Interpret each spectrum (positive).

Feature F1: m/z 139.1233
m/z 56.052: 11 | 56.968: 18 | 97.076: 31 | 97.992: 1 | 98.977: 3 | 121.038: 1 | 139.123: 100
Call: Ion formula probably C8H15N2+. This spectrum alone may not be enough to confirm it. Observed at 0.3 min.

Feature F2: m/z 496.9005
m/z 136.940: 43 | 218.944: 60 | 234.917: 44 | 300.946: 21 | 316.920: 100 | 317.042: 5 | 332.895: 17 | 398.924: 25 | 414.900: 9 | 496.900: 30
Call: Reads as inorganic or metal-containing ion. Estimated probability 0.80. Observed at 0.4 min.

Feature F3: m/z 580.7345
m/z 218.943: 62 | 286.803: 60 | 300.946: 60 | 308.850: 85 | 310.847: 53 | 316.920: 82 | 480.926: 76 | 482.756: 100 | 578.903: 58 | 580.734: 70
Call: Reads as inorganic or metal-containing ion. Estimated probability 0.80. Observed at 0.4 min.

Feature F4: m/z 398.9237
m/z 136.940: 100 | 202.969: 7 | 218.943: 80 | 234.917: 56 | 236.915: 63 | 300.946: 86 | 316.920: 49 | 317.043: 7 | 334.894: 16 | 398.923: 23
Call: Reads as inorganic or metal-containing ion. Estimated probability 0.80. Observed at 0.4 min.

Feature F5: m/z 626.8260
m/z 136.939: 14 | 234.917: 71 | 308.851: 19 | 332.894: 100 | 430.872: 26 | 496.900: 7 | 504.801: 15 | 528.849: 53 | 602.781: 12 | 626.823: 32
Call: Reads as inorganic or metal-containing ion. Estimated probability 0.80. Observed at 0.5 min.

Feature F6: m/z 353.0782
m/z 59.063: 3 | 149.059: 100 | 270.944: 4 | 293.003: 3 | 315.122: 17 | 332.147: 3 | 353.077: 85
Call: Candidate ion formulas, none certain: C23H13O4+ (score 0.16, explains 37%). Observed at 0.6 min.

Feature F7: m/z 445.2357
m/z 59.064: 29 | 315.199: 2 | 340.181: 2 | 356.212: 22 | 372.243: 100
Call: Candidate ion formulas, none certain: C25H34KN4O+ (score 0.79, explains 74%). If right, neutral C25H34N4O, [M+K]+. Observed at 0.7 min.

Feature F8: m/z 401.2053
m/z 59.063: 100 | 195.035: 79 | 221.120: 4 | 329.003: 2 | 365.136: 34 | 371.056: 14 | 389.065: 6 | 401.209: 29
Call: The ion is C22H29N2O5+. This ion alone may not settle the call. Some main peaks are unassigned, so the spectrum may be mixed. Observed at 0.9 min.

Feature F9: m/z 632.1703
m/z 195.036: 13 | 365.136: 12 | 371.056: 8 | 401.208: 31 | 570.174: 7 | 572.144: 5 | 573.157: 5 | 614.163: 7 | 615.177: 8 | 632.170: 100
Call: Precursor loses H2O to 614.163. Candidate ion formulas, none certain: C30H36BrFN3O6+ (score 0.50, explains 94%). Observed at 0.9 min.

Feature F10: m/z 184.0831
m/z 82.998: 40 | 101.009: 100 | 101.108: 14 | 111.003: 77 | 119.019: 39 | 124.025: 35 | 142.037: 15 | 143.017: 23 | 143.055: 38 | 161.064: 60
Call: Precursor loses C3H6 to 142.037. Observed at 1.1 min.

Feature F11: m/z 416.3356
m/z 85.030: 3 | 144.102: 3 | 145.051: 3 | 274.274: 44 <C16H36NO2+> | 339.252: 2 | 339.259: 5 | 398.270: 4 | 398.327: 100 <C23H44NO4+ loss of H2O> | 416.336: 41 <precursor>
Call: A weak lead: CAR 16:0;O, C23H45NO5, [M+H]+. Estimated probability 0.50. Observed at 1.1 min.

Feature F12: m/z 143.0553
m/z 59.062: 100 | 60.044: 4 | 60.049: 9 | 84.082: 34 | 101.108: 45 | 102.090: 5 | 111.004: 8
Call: Unassigned. Observed at 1.2 min.

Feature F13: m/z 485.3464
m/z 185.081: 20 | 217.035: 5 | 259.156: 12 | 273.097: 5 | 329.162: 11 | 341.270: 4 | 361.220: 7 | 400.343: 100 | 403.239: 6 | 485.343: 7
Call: Ion formula probably C27H49O7+. This ion alone may not settle the call. Some main peaks are unassigned, so the spectrum may be mixed. Observed at 1.5 min.

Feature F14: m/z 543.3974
m/z 59.063: 5 | 209.117: 7 <C12H17O3+> | 247.206: 8 <C17H27O+> | 291.230: 9 <C19H31O2+> | 297.296: 5 | 315.180: 60 <C16H27O6+> | 421.335: 5 | 441.321: 94 <C25H45O6+> | 458.346: 100 <C25H48NO6+ loss of C4H7NO> | 543.400: 32 <precursor>
Call: Ion formula probably C29H55N2O7+. This ion alone may not settle the call. Estimated probability 0.86. Observed at 1.5 min.

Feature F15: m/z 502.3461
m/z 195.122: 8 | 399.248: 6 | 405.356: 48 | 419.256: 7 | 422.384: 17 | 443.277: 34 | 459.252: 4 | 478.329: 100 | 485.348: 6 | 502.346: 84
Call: Precursor loses C3H9N to 443.277, HPO3 to 422.384. Observed at 1.7 min.

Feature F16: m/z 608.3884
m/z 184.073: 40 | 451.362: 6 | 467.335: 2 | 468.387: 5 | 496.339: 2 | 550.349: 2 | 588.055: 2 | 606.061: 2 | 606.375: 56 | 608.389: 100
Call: The ion is C30H59NO9P+. Observed at 1.8 min.

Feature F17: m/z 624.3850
m/z 184.072: 66 <C5H15NO4P+> | 185.077: 5 | 327.289: 10 <C20H39O3+> | 339.288: 6 <C21H39O3+> | 473.264: 38 | 480.305: 15 | 480.344: 97 <C24H51NO6P+> | 483.368: 15 <C28H51O6+> | 532.335: 100 | 532.387: 7
Call: Ion formula probably C30H59NO10P+. A better scan would help confirm this. Estimated probability 0.70. Observed at 1.9 min.

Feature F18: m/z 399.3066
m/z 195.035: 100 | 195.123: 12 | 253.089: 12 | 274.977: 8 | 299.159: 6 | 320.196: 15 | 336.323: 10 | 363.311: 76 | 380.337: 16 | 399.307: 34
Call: The ion is C21H44NaO5+. This ion alone may not settle the call. Some main peaks are unassigned, so the spectrum may be mixed. Observed at 1.9 min.

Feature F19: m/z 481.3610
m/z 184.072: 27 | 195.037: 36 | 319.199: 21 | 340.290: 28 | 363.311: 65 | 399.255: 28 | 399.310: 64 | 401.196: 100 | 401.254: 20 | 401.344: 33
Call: No confident match or formula. Observed at 1.9 min.

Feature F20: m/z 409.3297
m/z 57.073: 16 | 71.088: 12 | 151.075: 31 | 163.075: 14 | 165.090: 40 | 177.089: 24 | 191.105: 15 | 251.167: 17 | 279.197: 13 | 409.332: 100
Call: No annotation. Observed at 1.9 min.

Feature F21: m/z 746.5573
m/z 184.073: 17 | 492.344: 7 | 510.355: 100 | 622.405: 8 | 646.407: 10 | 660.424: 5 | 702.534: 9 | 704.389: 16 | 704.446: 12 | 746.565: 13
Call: Candidate ion formulas, none certain: C44H76NO8+ (score 0.12, explains 47%). Observed at 2.0 min.

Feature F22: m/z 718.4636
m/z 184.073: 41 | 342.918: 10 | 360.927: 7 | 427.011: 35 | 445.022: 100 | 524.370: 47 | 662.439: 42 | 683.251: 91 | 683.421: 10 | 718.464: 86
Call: Ion formula probably C37H69NO10P+. Observed at 2.3 min.

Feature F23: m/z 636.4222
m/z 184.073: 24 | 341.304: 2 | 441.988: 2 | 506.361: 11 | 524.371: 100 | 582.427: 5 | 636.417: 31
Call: Candidate ion formulas, none certain: C32H63NO9P+ (score 0.32, explains 89%). Observed at 2.4 min.

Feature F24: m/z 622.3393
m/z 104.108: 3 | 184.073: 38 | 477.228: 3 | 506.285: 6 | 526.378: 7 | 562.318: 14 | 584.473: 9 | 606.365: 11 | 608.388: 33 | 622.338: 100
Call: Precursor loses C2H4O2 to 562.318. Low-mass fragments fit 104.108 C5H14NO+. Observed at 2.4 min.

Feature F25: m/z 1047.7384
m/z 184.073: 3 <C5H15NO4P+> | 524.370: 14 | 622.337: 3 | 622.405: 2 <C31H61NO9P+> | 628.491: 4 <C32H71NO8P+> | 644.320: 2 <C24H56NO14P2+> | 644.389: 1 | 828.536: 2 <C37H84NO14P2+> | 846.544: 25 | 1047.734: 100 <precursor>
Call: A weak lead: LPC 18:0 or its isomer PC O-18:0, C26H54NO7P, [2M+H]+. This ion alone may not settle the call. Estimated probability 0.62. Observed at 2.4 min.

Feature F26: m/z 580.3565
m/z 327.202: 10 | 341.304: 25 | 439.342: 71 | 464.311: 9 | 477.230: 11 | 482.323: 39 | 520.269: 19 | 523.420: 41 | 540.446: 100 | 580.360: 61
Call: Ion formula probably C28H55NO9P+. A better scan would help confirm this. Observed at 2.6 min.

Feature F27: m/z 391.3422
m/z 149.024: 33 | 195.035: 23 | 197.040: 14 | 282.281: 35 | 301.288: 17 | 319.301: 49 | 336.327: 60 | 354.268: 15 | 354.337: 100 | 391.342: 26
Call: Candidate ion formulas, none certain: C23H43N4O+ (score 0.10, explains 57%). Observed at 2.7 min.

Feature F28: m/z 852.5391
m/z 184.073: 17 | 557.164: 4 | 614.179: 10 | 616.174: 71 | 664.448: 4 | 674.228: 10 | 674.434: 73 <C33H66NNaO9P+> | 793.459: 2 | 834.516: 3 | 852.533: 100 <precursor>
Call: Ion formula probably C44H80NNaO11P+. This ion alone may not settle the call. Estimated probability 0.51. Observed at 2.9 min.

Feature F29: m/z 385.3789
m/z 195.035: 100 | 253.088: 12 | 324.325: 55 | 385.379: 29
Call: Ion formula probably C23H49N2O2+. A better scan would help confirm this. Some main peaks are unassigned, so the spectrum may be mixed. Observed at 2.9 min.

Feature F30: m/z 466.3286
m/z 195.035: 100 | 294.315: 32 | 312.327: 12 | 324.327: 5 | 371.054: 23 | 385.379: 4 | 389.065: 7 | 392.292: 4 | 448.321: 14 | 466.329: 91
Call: Ion formula probably C23H49NO6P+. Observed at 2.9 min.

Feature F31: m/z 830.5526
m/z 184.072: 16 <C5H15NO4P+> | 371.055: 3 | 466.326: 1 <C23H49NO6P+> | 598.485: 3 <C38H64NO4+> | 618.004: 4 | 622.404: 9 <C31H61NO9P+> | 700.453: 11 <C37H67NO9P+> | 812.046: 2 | 812.543: 10 <C44H79NO10P+ loss of H2O> | 830.552: 100 <precursor>
Call: Ion formula probably C44H81NO11P+. Estimated probability 0.88. Observed at 2.9 min.

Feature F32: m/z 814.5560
m/z 184.073: 13 <C5H15NO4P+> | 619.183: 1 | 620.180: 2 | 655.493: 1 | 673.504: 1 | 778.492: 1 | 778.523: 1 | 796.545: 17 <C44H79NO9P+ loss of H2O> | 814.553: 100 <precursor>
Call: Ion formula probably C44H81NO10P+. Likely class: Glycerophospholipids. Estimated probability 0.83. Observed at 3.0 min.

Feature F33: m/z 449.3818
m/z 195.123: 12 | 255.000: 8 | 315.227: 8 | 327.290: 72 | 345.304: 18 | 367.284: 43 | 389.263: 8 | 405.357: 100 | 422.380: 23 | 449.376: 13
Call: Ion formula probably C25H53O6+. This ion alone may not settle the call. Observed at 3.1 min.

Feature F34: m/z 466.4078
m/z 239.148: 13 <C10H23O6+> | 294.314: 5 | 327.286: 18 | 367.278: 22 | 389.260: 7 | 405.359: 27 <C23H49O5+ loss of C2H7NO> | 448.994: 13 | 449.278: 18 | 449.384: 100 <C25H53O6+ loss of NH3> | 466.407: 49 <precursor>
Call: C25H56NO6+; most likely C25H52O6 as [M+NH4]+. No structure assigned. Likely class: Organooxygen compounds. A better scan would help confirm this. Estimated probability 0.92. Observed at 3.1 min.
Candidates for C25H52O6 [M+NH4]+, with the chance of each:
- CCCCCCCCCCCCCCCOCCOCCOCCOCCOCCO: 0.48
- something else: 0.52

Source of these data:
Sample origin: Rattus norvegicus
Preparation in this study: Lipid extraction from supraspinatus muscle.
Sample metadata: setting: left shoulder; material: supraspinatus muscle; health: rotator cuff tear; time: 60 days after surgery
Title: Metabolomics Workbench ST000666 - GNPS - Rat Rotator Cuff Lipidomics
